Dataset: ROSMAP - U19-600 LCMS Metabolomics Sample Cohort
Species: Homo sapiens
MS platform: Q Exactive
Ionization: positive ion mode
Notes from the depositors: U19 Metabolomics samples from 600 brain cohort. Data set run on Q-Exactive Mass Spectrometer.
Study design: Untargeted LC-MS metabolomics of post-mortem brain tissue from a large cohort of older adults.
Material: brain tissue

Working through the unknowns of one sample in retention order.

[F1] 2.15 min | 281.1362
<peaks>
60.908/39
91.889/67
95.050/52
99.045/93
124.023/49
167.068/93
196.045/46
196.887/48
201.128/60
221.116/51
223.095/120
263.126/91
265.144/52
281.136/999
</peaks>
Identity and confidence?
Tentative composition C13H22NaO5+.
Peak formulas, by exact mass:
- 281.136: C13H22NaO5+ precursor
- 263.126: C13H20NaO4+ (loss of H2O)
- 223.095: C10H16NaO4+ (loss of C3H6O)
- 221.116: C11H18NaO3+ (loss of C2H4O2)
- 167.068: C7H12NaO3+
- 99.045: C5H7O2+
- 95.050: C6H7O+

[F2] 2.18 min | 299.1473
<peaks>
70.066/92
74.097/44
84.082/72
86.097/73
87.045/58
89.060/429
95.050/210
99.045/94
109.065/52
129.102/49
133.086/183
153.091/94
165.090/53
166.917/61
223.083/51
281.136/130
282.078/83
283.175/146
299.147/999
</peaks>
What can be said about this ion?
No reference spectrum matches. Tentative formulas, best first: C11H19N6O4+ (score 0.35, explains 74%). Neutral losses: H2O to 281.136. Small ions: 133.086 C6H13O3+, 129.102 C6H13N2O+, 109.065 C7H9O+, 99.045 C5H7O2+, 95.050 C6H7O+, 89.060 C4H9O2+, 87.045 C4H7O2+, 86.097 C5H12N+, 74.097 C4H12N+. Commonly read as 133.086 (polyethylene glycol unit), 89.060 (polyethylene glycol unit), 86.097 (leucine or isoleucine immonium), though other structures fit.

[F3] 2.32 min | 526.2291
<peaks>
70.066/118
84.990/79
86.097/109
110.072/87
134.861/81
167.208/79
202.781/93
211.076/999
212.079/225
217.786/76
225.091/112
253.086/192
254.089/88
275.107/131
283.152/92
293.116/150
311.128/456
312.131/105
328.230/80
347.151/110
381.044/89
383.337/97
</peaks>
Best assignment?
C25H36NO11+; most likely C25H32O11 as [M+NH4]+. No structure assigned.
Peak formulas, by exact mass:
- 347.151: C19H23O6+
- 275.107: C19H15O2+
- 225.091: C15H13O2+
- 211.076: C14H11O2+

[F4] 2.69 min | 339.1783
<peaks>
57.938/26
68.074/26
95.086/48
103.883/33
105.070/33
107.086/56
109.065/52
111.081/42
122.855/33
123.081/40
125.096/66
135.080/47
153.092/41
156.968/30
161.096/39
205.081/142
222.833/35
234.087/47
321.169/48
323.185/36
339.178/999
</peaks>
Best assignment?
C16H28NaO6+; most likely C16H28O6 as [M+Na]+. No structure assigned. This ion alone may not settle the call.
Peak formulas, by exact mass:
- 339.178: C16H28NaO6+ precursor
- 321.169: C16H26NaO5+ (loss of H2O)
- 161.096: C11H13O+
- 153.092: C9H13O2+
- 135.080: C9H11O+
- 125.096: C8H13O+
- 123.081: C8H11O+
- 111.081: C7H11O+
- 109.065: C7H9O+
- 107.086: C8H11+
- 105.070: C8H9+
- 95.086: C7H11+

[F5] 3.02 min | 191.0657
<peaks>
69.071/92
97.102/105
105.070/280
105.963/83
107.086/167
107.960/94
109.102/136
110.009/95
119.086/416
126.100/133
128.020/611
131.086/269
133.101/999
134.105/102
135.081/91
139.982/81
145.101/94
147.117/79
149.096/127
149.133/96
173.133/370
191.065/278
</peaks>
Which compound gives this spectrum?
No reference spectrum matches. No formula scored well. Small ions: 131.086 C10H11+, 105.070 C8H9+.

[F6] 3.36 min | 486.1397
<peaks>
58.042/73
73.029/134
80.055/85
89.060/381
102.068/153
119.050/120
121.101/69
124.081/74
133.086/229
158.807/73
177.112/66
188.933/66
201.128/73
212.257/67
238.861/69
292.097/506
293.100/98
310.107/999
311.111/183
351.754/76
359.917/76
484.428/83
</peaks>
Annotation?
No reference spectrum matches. No formula scored well. Neutral losses: C6H8O6 to 310.107. Small ions: 133.086 C6H13O3+, 121.101 C9H13+, 89.060 C4H9O2+. Commonly read as 133.086 (polyethylene glycol unit), 89.060 (polyethylene glycol unit), though other structures fit.

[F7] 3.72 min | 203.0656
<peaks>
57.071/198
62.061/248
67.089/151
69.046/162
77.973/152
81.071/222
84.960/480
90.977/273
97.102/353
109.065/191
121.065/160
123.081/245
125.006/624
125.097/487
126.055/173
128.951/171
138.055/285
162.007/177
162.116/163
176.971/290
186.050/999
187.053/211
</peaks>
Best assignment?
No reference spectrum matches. No formula scored well. Small ions: 138.055 C7H8NO2+, 126.055 C6H8NO2+.

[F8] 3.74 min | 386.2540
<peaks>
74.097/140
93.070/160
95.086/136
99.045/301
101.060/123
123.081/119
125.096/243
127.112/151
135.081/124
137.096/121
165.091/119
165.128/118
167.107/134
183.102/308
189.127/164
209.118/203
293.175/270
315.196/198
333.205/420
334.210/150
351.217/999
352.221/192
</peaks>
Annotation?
Tentative composition C20H36NO6+.
Peak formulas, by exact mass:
- 315.196: C20H27O3+ (loss of H9NO3)
- 293.175: C17H25O4+ (loss of C3H11NO2)
- 209.118: C12H17O3+
- 189.127: C13H17O+
- 183.102: C10H15O3+
- 167.107: C10H15O2+
- 165.128: C11H17O+
- 165.091: C10H13O2+
- 137.096: C9H13O+
- 135.081: C9H11O+
- 127.112: C8H15O+
- 125.096: C8H13O+
- 123.081: C8H11O+
- 101.060: C5H9O2+
- 99.045: C5H7O2+
- 95.086: C7H11+
- 93.070: C7H9+

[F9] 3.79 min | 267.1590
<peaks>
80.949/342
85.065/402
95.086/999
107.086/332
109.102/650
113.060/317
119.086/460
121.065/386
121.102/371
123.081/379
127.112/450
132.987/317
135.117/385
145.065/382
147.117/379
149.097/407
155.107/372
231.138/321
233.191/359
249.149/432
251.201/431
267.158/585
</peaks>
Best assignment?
C15H23O4+; most likely C15H22O4 as [M+H]+. No structure assigned.
Peak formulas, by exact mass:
- 267.158: C15H23O4+ precursor
- 249.149: C15H21O3+ (loss of H2O)
- 155.107: C9H15O2+
- 149.097: C10H13O+
- 147.117: C11H15+
- 145.065: C10H9O+
- 135.117: C10H15+
- 127.112: C8H15O+
- 123.081: C8H11O+
- 121.102: C9H13+
- 121.065: C8H9O+
- 119.086: C9H11+
- 113.060: C6H9O2+
- 109.102: C8H13+
- 107.086: C8H11+
- 95.086: C7H11+
- 85.065: C5H9O+

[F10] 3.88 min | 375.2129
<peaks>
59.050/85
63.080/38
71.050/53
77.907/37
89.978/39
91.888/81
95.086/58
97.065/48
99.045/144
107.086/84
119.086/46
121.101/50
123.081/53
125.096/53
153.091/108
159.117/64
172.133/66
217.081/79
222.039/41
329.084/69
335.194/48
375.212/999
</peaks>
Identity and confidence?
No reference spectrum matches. No formula scored well. Neutral losses: C8H13NO5 to 172.133. Small ions: 159.117 C12H15+, 125.096 C8H13O+, 123.081 C8H11O+, 121.101 C9H13+, 119.086 C9H11+, 107.086 C8H11+, 99.045 C5H7O2+, 97.065 C6H9O+, 95.086 C7H11+.

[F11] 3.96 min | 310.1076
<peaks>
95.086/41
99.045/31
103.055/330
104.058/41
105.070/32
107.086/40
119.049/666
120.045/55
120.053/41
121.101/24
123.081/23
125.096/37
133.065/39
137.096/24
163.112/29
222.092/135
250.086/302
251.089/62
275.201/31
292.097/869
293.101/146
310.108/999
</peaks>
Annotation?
Tentatively O=C(O)CCc1nc(-c2ccc(O)cc2)c(-c2ccccc2)o1 (C18H15NO4, [M+H]+).
Peak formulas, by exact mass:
- 310.108: C18H16NO4+ precursor
- 292.097: C18H14NO3+ (loss of H2O)
- 250.086: C16H12NO2+ (loss of C2H4O2)
- 222.092: C15H12NO+ (loss of C3H4O3)
- 133.065: C9H9O+
- 120.045: C7H6NO+
- 119.049: C8H7O+
- 107.086: C8H11+
- 103.055: C8H7+
Ranked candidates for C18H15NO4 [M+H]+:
- O=C(O)CCc1nc(-c2ccc(O)cc2)c(-c2ccccc2)o1 (51%)
- O=C(O)CCc1nc(-c2ccccc2)c(-c2ccc(O)cc2)o1 (11%)
- not listed (38%)

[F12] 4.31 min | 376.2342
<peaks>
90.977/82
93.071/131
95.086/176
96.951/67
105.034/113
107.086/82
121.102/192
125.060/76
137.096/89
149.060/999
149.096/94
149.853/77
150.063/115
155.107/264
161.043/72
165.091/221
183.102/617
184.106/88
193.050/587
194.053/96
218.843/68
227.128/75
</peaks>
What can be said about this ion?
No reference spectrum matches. No formula scored well. Small ions: 155.107 C9H15O2+, 149.096 C10H13O+, 137.096 C9H13O+, 125.060 C7H9O2+, 121.102 C9H13+, 107.086 C8H11+, 95.086 C7H11+, 93.071 C7H9+.

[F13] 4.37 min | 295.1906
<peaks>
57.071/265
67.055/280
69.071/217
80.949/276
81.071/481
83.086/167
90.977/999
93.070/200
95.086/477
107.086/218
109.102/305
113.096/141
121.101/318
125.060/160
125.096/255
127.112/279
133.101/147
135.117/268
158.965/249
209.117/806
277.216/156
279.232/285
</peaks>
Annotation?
Tentative composition C17H27O4+.
Peak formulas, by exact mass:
- 209.117: C12H17O3+ (loss of C5H10O)
- 135.117: C10H15+
- 133.101: C10H13+
- 127.112: C8H15O+
- 125.096: C8H13O+
- 125.060: C7H9O2+
- 121.101: C9H13+
- 113.096: C7H13O+
- 109.102: C8H13+
- 107.086: C8H11+
- 95.086: C7H11+
- 93.070: C7H9+
- 83.086: C6H11+
- 81.071: C6H9+
- 69.071: C5H9+
- 67.055: C5H7+
- 57.071: C4H9+

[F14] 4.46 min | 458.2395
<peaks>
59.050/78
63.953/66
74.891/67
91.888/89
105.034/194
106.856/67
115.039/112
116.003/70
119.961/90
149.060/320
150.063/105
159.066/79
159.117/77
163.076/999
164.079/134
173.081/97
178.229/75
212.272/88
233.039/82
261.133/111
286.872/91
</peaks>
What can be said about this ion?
C22H36NO9+; most likely C22H32O9 as [M+NH4]+. No structure assigned. Class: Benzene and substituted derivatives.
Peak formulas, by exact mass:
- 261.133: C12H21O6+
- 173.081: C8H13O4+
- 163.076: C10H11O2+
- 159.117: C12H15+
- 159.066: C7H11O4+
- 149.060: C9H9O2+
- 115.039: C5H7O3+
- 105.034: C7H5O+
- 59.050: C3H7O+

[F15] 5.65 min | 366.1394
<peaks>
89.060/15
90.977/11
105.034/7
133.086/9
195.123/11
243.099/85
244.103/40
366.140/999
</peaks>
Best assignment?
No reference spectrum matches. No formula scored well. Small ions: 133.086 C6H13O3+, 89.060 C4H9O2+. Commonly read as 89.060 (polyethylene glycol unit), though other structures fit.

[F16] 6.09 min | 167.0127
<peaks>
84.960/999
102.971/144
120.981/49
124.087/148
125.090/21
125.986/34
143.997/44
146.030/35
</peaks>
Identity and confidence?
Likely calcium adduct ion: CaC5H7N2O2+.

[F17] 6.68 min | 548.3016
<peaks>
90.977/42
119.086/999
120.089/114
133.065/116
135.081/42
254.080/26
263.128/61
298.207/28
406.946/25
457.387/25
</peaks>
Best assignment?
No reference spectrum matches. No formula scored well. Small ions: 133.065 C9H9O+, 119.086 C9H11+.

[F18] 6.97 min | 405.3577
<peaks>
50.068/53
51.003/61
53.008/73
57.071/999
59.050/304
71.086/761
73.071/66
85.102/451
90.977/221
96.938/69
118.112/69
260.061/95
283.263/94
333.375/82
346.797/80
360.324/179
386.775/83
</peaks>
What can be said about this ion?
Tentative composition C23H49O5+.
Peak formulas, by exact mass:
- 85.102: C6H13+
- 71.086: C5H11+
- 59.050: C3H7O+
- 57.071: C4H9+
